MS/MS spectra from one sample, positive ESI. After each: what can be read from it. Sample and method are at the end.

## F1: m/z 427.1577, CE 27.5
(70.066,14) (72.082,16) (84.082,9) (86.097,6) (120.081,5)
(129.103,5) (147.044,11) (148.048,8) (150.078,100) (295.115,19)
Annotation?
Tentatively CC(O)C(NC(=O)N(C)c1ncnc2c1ncn2C1OC(CO)C(O)C1O)C(=O)O (C16H22N6O8, [M+H]+). Class: Purine nucleosides.
Fragment ions: 70.066 C4H8N+; 72.082 C4H10N+; 84.082 C5H10N+; 86.097 C5H12N+; 120.081 C8H10N+; 129.103 C6H13N2O+; 147.044 C9H7O2+; 150.078 C6H8N5+; 295.115 C11H15N6O4+
Candidates for C16H22N6O8 [M+H]+, with the chance of each: CC(O)C(NC(=O)N(C)c1ncnc2c1ncn2C1OC(CO)C(O)C1O)C(=O)O 0.64; CN(C(=O)NC1OCC(O)C1O)c1ncnc2c1ncn2C1OC(CO)C(O)C1O 0.04; CC(O)C(NC(=O)N(C)c1ncnc2c1ncn2C1(CO)OCC(O)C1O)C(=O)O 0.03; not listed 0.29

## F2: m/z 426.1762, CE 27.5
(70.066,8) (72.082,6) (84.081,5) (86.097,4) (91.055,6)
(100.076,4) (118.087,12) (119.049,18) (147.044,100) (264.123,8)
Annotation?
C20H28NO9+; most likely C20H27NO9 as [M+H]+. No structure assigned.
Fragment ions: 70.066 C4H8N+; 72.082 C4H10N+; 84.081 C5H10N+; 91.055 C7H7+; 100.076 C5H10NO+; 118.087 C5H12NO2+; 119.049 C8H7O+; 147.044 C9H7O2+; 264.123 C14H18NO4+

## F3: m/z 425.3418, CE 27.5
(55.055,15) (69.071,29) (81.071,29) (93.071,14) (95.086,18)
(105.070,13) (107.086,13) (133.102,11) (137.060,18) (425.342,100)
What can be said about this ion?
By mass alone: 133.102 C10H13+, 107.086 C8H11+, 105.070 C8H9+, 95.086 C7H11+, 93.071 C7H9+, 81.071 C6H9+. No confident formula. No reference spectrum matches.

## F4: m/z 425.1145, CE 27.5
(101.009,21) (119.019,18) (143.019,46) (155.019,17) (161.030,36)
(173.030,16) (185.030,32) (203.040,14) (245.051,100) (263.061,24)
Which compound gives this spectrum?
Losses from the precursor: C6H10O5 to 263.061, C6H12O6 to 245.051, C12H20O10 to 101.009. Ranked ion formulas (unconfirmed): C20H22N2NaO5S+ (score 0.11, explains 95%). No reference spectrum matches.

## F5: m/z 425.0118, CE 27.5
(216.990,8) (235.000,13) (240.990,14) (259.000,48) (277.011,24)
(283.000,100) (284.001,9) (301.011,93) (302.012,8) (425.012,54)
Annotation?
Reads as metal adduct ion.

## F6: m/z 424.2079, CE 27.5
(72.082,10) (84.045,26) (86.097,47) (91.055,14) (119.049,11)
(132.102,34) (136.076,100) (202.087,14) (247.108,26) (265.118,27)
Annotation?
Tentatively Glu-Leu-Tyr, CC(C)CC(NC(=O)C(N)CCC(=O)O)C(=O)NC(Cc1ccc(O)cc1)C(=O)O or a related isomer (C20H29N3O7, [M+H]+). Class: Polypeptides.
Fragment ions: 72.082 C4H10N+; 84.045 C4H6NO+; 86.097 C5H12N+; 91.055 C7H7+; 119.049 C8H7O+; 132.102 C6H14NO2+; 136.076 C8H10NO+; 202.087 C12H12NO2+; 247.108 C13H15N2O3+; 265.118 C13H17N2O4+

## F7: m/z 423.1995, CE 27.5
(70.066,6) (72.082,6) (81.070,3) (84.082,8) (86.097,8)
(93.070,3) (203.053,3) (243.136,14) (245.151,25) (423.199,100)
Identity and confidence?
Losses from the precursor: C6H12O6 to 243.136. By mass alone: 93.070 C7H9+, 86.097 C5H12N+, 84.082 C5H10N+, 81.070 C6H9+. Possible markers: 86.097 (leucine or isoleucine immonium), 84.082 (lysine or pipecolate immonium). No confident formula. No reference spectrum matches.

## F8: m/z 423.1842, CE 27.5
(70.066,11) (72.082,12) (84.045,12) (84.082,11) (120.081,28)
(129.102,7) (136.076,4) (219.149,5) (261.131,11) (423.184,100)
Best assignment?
Losses from the precursor: C6H10O5 to 261.131. By mass alone: 136.076 C8H10NO+, 129.102 C6H13N2O+, 120.081 C8H10N+, 84.082 C5H10N+, 84.045 C4H6NO+. Possible markers: 120.081 (phenylalanine immonium), 84.082 (lysine or pipecolate immonium), 84.045 (glutamate or glutamine fragment). No confident formula. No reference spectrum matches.

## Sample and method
Species named by the depositors: Lycium chinense
Instrument: Q Exactive
Study: Reference metabolome of Lycium chinense, several tissues, redundant spectra removed
